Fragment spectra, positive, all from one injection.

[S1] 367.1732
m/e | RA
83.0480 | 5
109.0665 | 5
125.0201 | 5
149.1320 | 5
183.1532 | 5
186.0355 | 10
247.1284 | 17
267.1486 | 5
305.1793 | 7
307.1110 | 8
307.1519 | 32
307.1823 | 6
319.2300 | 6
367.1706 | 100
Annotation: Best ion formula, uncertain: C17H28NaO7+. Retention 180 s.

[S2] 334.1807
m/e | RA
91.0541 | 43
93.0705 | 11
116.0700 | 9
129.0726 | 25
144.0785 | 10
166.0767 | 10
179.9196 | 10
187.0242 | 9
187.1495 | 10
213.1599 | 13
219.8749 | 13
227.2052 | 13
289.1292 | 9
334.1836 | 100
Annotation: By mass alone: 116.0700 C5H10NO2+, 93.0705 C7H9+, 91.0541 C7H7+. Often a marker: 91.0541 (benzyl or tropylium); isomers are possible. Retention 180 s.

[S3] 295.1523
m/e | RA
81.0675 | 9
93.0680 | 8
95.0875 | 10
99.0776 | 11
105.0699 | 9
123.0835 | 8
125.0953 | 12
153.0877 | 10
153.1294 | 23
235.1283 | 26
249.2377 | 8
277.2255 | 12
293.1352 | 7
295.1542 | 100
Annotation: By mass alone: 105.0699 C8H9+. Retention 180 s.

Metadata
Source: Homo sapiens
MS platform: maXis
Material: feces (swab extract)
Extract: 90% ethanol-water
Title: AMG Veg 500 09222016
Accession: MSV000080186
